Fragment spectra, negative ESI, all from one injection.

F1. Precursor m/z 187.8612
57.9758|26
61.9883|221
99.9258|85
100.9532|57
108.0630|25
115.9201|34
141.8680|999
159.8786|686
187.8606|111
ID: Reads as inorganic or metal-containing ion. Retention time: 693 s. Collision energy 30.

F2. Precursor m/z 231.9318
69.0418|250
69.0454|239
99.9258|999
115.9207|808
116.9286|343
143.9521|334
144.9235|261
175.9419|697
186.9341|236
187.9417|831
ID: Reads as inorganic or metal-containing ion. Retention time: 695 s. Collision energy 30.

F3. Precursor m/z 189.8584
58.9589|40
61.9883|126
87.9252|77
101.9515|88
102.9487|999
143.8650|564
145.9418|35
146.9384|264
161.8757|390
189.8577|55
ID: Reads as inorganic or metal-containing ion. Retention time: 698 s. Collision energy 30.

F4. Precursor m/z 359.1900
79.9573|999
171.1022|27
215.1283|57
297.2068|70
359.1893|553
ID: Likely formula C18H32O5S ([M-H]-, ion C18H31O5S-). Class: Fatty Acyls. Retention time: 700 s. Collision energy 30.
Fragment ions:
215.1283 C11H19O4- (loss of C7H12OS)
297.2068 C17H29O4- (loss of CH2OS)
359.1893 precursor
Ranked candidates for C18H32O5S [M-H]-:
12-sulfooctadeca-9,12-dienoic acid, CCCCCC=C(CC=CCCCCCCCC(=O)O)S(=O)(=O)O: 0.17
CCCCCC=CC=CC(CCCCCCCC(=O)O)S(=O)(=O)O (in silico): 0.09
2-sulfooctadeca-9,12-dienoic acid, CCCCCC=CCC=CCCCCCCC(C(=O)O)S(=O)(=O)O: 0.03
CCCCCC=CC(C=CCCCCCCCC(=O)O)S(=O)(=O)O (in silico): 0.03
not listed: 0.68

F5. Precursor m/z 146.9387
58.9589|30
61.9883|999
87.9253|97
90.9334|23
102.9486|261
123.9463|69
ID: Reads as inorganic or metal-containing ion. The spectrum may be mixed. Retention time: 704 s. Collision energy 30.

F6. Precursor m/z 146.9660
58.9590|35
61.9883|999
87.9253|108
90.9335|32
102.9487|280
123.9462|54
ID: Reads as inorganic or metal-containing ion. This scan alone may not settle the call. Retention time: 706 s. Collision energy 30.

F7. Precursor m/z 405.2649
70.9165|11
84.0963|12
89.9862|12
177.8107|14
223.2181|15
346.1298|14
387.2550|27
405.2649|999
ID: Best ion formula, uncertain: C24H37O5-. Retention time: 710 s. Collision energy 30.

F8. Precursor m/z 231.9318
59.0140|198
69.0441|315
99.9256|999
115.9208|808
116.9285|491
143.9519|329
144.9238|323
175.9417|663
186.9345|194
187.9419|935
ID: Reads as inorganic or metal-containing ion. Retention time: 710 s. Collision energy 30.

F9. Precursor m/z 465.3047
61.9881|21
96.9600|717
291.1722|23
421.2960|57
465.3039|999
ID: Tentatively cholesterol sulfate, CC(C)CCCC(C)C1CCC2C3CC=C4CC(OS(=O)(=O)O)CCC4(C)C3CCC12C or a related isomer (C27H46O4S, [M-H]-). Class: Steroids and steroid derivatives. Retention time: 722 s. Collision energy 30.
Fragment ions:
96.9600 HO4S-
465.3039 precursor
Ranked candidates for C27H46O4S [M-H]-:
cholesterol sulfate, CC(C)CCCC(C)C1CCC2C3CC=C4CC(OS(=O)(=O)O)CCC4(C)C3CCC12C: 0.45
5a-cholest-7-en-3b-ol sulfate, CC(C)CCCC(C)C1CCC2C3=CCC4CC(OS(=O)(=O)O)CCC4(C)C3CCC21C: 0.05
CC(CCC(C)(C)C)C1CCC2C3CC=C4CC(OS(=O)(=O)O)CCC4(C)C3CCC12C: 0.03
not listed: 0.47

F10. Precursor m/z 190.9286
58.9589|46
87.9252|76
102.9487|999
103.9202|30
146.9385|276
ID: Reads as inorganic or metal-containing ion. Retention time: 723 s. Collision energy 30.

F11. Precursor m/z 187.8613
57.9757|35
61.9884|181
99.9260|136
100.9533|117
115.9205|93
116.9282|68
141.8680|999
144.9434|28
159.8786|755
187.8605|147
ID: Reads as inorganic or metal-containing ion. Retention time: 724 s. Collision energy 30.

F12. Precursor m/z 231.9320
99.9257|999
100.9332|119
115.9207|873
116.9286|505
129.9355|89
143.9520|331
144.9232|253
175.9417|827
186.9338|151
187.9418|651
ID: Reads as inorganic or metal-containing ion. Retention time: 726 s. Collision energy 30.

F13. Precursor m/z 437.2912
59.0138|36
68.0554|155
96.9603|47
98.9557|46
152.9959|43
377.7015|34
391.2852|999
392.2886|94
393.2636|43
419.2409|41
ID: The ion is C25H41O6-. Class: Steroids and steroid derivatives. This scan alone may not settle the call. Retention time: 728 s. Collision energy 30.
Fragment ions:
391.2852 C24H39O4- (loss of CH2O2)
393.2636 C23H37O5- (loss of C2H4O)

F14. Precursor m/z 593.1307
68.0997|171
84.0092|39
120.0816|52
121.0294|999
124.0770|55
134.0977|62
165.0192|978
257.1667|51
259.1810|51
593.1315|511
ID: Likely formula C30H26O13 ([M-H]-, ion C30H25O13-). This scan alone may not settle the call. Retention time: 735 s. Collision energy 30.
Fragment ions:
121.0294 C7H5O2-
165.0192 C8H5O4-
593.1315 precursor
Ranked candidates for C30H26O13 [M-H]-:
O=C(O)c1ccc(C(=O)OCCOC(=O)c2ccc(C(=O)OCCOC(=O)c3ccc(C(=O)OCCO)cc3)cc2)cc1: 0.24
not listed: 0.76

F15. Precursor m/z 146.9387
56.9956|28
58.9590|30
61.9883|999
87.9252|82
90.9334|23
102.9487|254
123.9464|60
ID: Reads as inorganic or metal-containing ion. This scan alone may not settle the call. The spectrum may be mixed. Retention time: 735 s. Collision energy 30.

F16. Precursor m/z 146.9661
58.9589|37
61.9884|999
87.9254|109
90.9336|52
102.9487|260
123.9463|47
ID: Reads as inorganic or metal-containing ion. This scan alone may not settle the call. Retention time: 738 s. Collision energy 30.

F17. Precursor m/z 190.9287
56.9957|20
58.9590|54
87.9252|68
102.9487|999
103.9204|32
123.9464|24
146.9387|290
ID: Reads as inorganic or metal-containing ion. Retention time: 738 s. Collision energy 30.

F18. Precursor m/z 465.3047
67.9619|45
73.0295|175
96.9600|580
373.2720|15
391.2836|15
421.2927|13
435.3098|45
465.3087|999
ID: Tentative formulas, best first: C27H45O4S- (score 0.74, explains 48%). Top candidate: [M-H]- of C27H46O4S. Under C27H45O4S-: fragment formulas: 96.9600 HO4S-, 73.0295 C3H5O2-. Retention time: 738 s. Collision energy 30.

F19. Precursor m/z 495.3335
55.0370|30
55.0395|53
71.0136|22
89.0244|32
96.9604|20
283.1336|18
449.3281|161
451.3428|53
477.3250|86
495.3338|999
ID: Best ion formula, uncertain: C28H47O7-. Retention time: 739 s. Collision energy 30.
Fragment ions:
71.0136 C3H3O2-
89.0244 C3H5O3-
449.3281 C27H45O5- (loss of CH2O2)
451.3428 C27H47O5- (loss of CO2)
495.3338 precursor

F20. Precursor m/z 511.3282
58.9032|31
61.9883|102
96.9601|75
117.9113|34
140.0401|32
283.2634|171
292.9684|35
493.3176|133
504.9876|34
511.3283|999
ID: Best ion formula, uncertain: C28H47O8-. This scan alone may not settle the call. Retention time: 741 s. Collision energy 30.

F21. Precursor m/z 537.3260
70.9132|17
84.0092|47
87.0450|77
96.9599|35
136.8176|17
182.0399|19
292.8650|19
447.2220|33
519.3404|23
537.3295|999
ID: No annotation. The spectrum may be mixed. Retention time: 742 s. Collision energy 30.

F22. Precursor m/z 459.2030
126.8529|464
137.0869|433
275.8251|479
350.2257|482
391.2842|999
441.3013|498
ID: Best ion formula, uncertain: C25H31O8-. This scan alone may not settle the call. Much of the strong signal is not assigned to this ion. Retention time: 749 s. Collision energy 30.

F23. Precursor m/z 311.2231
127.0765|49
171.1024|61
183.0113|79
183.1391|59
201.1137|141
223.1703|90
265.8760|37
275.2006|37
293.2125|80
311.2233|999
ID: Tentatively the lipid FA 18:2;O2 (C18H32O4, [M-H]-). Retention time: 750 s. Collision energy 30.
Fragment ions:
127.0765 C7H11O2- (loss of C11H20O2)
171.1024 C9H15O3- (loss of C9H16O)
183.1391 C11H19O2- (loss of C7H12O2)
201.1137 C10H17O4- (loss of C8H14)
223.1703 C14H23O2- (loss of C4H8O2)
275.2006 C18H27O2- (loss of 2 H2O)
293.2125 C18H29O3- (loss of H2O)
311.2233 precursor

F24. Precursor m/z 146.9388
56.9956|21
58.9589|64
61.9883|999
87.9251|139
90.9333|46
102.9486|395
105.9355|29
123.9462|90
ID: Reads as inorganic or metal-containing ion. This scan alone may not settle the call. The spectrum may be mixed. Retention time: 751 s. Collision energy 30.

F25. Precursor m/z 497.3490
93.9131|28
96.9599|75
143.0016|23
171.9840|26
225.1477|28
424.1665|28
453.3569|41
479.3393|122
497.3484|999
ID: Best ion formula, uncertain: C28H49O7-. Retention time: 752 s. Collision energy 30.

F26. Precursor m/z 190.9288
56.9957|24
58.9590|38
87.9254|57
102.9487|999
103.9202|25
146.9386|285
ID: Reads as inorganic or metal-containing ion. Retention time: 754 s. Collision energy 30.

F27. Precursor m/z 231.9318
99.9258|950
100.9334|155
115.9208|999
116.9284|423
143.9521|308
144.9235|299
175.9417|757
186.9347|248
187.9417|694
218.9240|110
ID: Reads as inorganic or metal-containing ion. Retention time: 757 s. Collision energy 30.

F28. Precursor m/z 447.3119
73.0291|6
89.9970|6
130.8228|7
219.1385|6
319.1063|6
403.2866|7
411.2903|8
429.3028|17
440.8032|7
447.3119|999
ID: The ion is C27H43O5-. Retention time: 767 s. Collision energy 30.

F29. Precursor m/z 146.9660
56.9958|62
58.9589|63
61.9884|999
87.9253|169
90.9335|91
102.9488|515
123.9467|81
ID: Reads as inorganic or metal-containing ion. The spectrum may be mixed. Retention time: 769 s. Collision energy 30.

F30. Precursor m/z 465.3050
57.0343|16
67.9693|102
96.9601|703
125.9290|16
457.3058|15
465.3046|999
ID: Tentatively cholesterol sulfate, CC(C)CCCC(C)C1CCC2C3CC=C4CC(OS(=O)(=O)O)CCC4(C)C3CCC12C (C27H46O4S, [M-H]-). Retention time: 770 s. Collision energy 30.
Fragment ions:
96.9601 HO4S-
465.3046 precursor
Ranked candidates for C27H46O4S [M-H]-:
cholesterol sulfate, CC(C)CCCC(C)C1CCC2C3CC=C4CC(OS(=O)(=O)O)CCC4(C)C3CCC12C: 0.53
5a-cholest-7-en-3b-ol sulfate, CC(C)CCCC(C)C1CCC2C3=CCC4CC(OS(=O)(=O)O)CCC4(C)C3CCC21C: 0.04
not listed: 0.43

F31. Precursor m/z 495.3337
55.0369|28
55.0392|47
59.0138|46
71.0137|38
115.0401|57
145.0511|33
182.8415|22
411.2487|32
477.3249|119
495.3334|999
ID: Best ion formula, uncertain: C28H47O7-. Retention time: 771 s. Collision energy 30.

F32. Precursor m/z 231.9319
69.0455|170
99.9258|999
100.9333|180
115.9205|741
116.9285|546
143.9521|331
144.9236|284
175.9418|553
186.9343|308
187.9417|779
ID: Reads as inorganic or metal-containing ion. Retention time: 772 s. Collision energy 30.

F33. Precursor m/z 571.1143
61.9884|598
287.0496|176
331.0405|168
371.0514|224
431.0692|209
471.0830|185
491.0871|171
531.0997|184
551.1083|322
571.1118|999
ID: Mass differences fit HF to 551.1083. Retention time: 781 s. Collision energy 30.

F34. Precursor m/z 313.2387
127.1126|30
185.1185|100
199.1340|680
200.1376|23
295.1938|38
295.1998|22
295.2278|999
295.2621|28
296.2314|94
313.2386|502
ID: Likely formula C18H34O4 ([M-H]-, ion C18H33O4-). Retention time: 781 s. Collision energy 30.
Fragment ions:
185.1185 C10H17O3- (loss of C8H16O)
199.1340 C11H19O3- (loss of C7H14O)
295.2278 C18H31O3- (loss of H2O)
313.2386 precursor
Ranked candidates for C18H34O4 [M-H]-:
8-[3-(2-hydroxyoctyl)oxiran-2-yl]octanoic acid, CCCCCCC(O)CC1OC1CCCCCCCC(=O)O: 0.08
CCCCCCC(O)CC(=O)CCCCCCCCC(=O)O (in silico): 0.03
not listed: 0.89

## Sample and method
Acquired on: Thermo Scientific Q Exactive Plus
